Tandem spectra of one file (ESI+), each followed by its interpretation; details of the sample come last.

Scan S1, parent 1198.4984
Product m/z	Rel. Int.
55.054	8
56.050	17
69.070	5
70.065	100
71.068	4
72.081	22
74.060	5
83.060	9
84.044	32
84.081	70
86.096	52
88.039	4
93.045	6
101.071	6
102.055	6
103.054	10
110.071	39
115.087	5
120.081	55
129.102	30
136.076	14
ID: By mass alone: 120.081 C8H10N+, 110.071 C5H8N3+, 86.096 C5H12N+, 84.081 C5H10N+, 70.065 C4H8N+. Possible markers: 120.081 (phenylalanine immonium), 110.071 (histidine immonium), 86.096 (leucine or isoleucine immonium). Formula: undetermined. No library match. Observed at 4.8 min.

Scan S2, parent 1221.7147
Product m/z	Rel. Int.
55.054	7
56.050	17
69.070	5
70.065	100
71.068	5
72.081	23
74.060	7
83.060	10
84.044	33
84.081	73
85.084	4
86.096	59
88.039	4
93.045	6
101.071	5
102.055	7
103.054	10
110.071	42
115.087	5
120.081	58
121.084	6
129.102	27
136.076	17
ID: By mass alone: 120.081 C8H10N+, 110.071 C5H8N3+, 86.096 C5H12N+, 84.081 C5H10N+, 70.065 C4H8N+. Possible markers: 120.081 (phenylalanine immonium), 110.071 (histidine immonium), 86.096 (leucine or isoleucine immonium). Formula: undetermined. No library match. Observed at 4.8 min.

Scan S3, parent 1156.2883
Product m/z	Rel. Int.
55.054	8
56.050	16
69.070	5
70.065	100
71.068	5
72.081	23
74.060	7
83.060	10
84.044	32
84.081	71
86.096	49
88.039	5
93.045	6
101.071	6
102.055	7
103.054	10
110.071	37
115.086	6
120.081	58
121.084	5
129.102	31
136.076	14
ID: By mass alone: 120.081 C8H10N+, 110.071 C5H8N3+, 86.096 C5H12N+, 84.081 C5H10N+, 70.065 C4H8N+. Possible markers: 120.081 (phenylalanine immonium), 110.071 (histidine immonium), 86.096 (leucine or isoleucine immonium). Formula: undetermined. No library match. Observed at 4.9 min.

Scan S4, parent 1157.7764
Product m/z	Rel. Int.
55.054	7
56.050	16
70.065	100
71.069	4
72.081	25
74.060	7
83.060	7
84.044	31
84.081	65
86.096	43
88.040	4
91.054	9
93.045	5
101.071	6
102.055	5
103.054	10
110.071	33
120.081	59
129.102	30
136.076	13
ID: By mass alone: 120.081 C8H10N+, 110.071 C5H8N3+, 86.096 C5H12N+, 84.081 C5H10N+, 70.065 C4H8N+. Possible markers: 120.081 (phenylalanine immonium), 110.071 (histidine immonium), 86.096 (leucine or isoleucine immonium). Formula: undetermined. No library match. Observed at 4.9 min.

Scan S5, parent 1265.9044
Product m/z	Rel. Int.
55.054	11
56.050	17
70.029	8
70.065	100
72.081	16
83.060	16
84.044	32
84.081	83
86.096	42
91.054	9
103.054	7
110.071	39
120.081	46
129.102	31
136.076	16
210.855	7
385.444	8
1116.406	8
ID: By mass alone: 120.081 C8H10N+, 110.071 C5H8N3+, 86.096 C5H12N+, 84.081 C5H10N+, 70.065 C4H8N+. Possible markers: 120.081 (phenylalanine immonium), 110.071 (histidine immonium), 86.096 (leucine or isoleucine immonium). Formula: undetermined. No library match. Observed at 4.9 min.

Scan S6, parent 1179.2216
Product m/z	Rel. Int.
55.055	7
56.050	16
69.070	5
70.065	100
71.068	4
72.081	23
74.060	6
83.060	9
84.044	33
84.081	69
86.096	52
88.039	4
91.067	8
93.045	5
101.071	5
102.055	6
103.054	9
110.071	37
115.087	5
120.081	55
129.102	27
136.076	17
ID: By mass alone: 120.081 C8H10N+, 110.071 C5H8N3+, 86.096 C5H12N+, 84.081 C5H10N+, 70.065 C4H8N+. Possible markers: 120.081 (phenylalanine immonium), 110.071 (histidine immonium), 86.096 (leucine or isoleucine immonium). Formula: undetermined. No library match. Observed at 4.9 min.

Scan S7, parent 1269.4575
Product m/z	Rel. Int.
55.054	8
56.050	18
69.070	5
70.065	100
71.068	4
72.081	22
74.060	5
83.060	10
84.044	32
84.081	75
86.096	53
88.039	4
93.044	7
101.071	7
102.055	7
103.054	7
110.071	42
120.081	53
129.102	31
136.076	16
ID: By mass alone: 120.081 C8H10N+, 110.071 C5H8N3+, 86.096 C5H12N+, 84.081 C5H10N+, 70.065 C4H8N+. Possible markers: 120.081 (phenylalanine immonium), 110.071 (histidine immonium), 86.096 (leucine or isoleucine immonium). Formula: undetermined. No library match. Observed at 4.9 min.

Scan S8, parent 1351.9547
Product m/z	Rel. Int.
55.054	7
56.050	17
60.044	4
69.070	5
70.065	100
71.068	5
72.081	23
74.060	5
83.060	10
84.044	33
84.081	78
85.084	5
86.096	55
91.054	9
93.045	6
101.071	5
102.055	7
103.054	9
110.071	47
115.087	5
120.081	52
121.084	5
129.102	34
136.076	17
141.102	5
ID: By mass alone: 120.081 C8H10N+, 110.071 C5H8N3+, 86.096 C5H12N+, 84.081 C5H10N+, 70.065 C4H8N+. Possible markers: 120.081 (phenylalanine immonium), 110.071 (histidine immonium), 86.096 (leucine or isoleucine immonium). Formula: undetermined. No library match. Observed at 4.9 min.

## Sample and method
Organism: Mus musculus
Instrument: Q Exactive
This injection: extract: 70% methanol; genotype: Baat knockout; material: blood serum
Study: BAAT knockout mouse metabolome
MassIVE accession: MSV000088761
